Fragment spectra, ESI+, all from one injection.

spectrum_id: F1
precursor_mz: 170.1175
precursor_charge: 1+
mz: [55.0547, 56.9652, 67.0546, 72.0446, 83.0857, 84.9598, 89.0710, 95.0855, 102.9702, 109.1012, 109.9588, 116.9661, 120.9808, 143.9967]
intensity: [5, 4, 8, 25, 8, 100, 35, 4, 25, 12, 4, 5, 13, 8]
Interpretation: Best ion formula, uncertain: C9H16NO2+. Much of the strong signal is not assigned to this ion. Eluted at 1.3 min.

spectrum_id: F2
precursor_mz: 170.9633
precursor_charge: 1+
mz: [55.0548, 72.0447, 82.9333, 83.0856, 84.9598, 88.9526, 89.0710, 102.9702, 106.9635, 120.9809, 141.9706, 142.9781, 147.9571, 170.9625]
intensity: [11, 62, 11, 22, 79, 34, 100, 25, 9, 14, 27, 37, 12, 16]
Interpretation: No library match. Formula: undetermined. Eluted at 1.3 min.

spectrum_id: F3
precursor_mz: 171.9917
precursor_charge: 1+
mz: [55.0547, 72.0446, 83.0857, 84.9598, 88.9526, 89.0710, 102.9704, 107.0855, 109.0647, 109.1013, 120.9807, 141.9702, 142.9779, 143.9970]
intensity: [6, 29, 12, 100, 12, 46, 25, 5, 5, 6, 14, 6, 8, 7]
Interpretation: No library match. Formula: undetermined. Eluted at 1.3 min.

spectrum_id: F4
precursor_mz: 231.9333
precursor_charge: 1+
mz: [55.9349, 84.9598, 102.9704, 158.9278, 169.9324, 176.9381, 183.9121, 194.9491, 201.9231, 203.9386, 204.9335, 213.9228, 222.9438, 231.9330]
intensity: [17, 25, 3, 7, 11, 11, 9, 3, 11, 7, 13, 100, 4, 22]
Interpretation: Reads as inorganic or metal-containing ion. Eluted at 1.3 min.

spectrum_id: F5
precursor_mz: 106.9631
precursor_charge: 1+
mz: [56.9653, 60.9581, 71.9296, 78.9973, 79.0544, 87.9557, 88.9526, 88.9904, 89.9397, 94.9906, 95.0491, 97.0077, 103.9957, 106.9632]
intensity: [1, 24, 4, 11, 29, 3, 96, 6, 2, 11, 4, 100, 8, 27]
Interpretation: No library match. Formula: undetermined. Neutral losses: H2O to 88.9526, CH2O2 to 60.9581. Eluted at 1.4 min.

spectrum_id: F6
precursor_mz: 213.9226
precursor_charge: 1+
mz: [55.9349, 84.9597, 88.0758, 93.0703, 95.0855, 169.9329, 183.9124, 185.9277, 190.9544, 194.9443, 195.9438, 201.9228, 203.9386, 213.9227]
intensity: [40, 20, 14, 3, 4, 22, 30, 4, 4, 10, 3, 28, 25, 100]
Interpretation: Reads as inorganic or metal-containing ion. Eluted at 1.5 min.

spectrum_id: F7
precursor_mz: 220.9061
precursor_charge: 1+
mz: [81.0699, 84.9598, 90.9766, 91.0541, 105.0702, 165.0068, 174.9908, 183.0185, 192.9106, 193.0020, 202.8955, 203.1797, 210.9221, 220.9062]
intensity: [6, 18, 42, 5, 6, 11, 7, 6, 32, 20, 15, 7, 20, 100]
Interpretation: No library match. Formula: undetermined. Neutral losses: H2O to 202.8955, CO to 192.9106. Eluted at 1.5 min.

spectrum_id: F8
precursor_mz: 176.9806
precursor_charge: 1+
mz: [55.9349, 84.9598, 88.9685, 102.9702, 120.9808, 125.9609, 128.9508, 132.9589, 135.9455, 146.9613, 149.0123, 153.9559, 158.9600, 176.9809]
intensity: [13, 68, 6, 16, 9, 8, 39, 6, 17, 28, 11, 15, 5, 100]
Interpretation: Reads as inorganic or metal-containing ion. Eluted at 1.5 min.
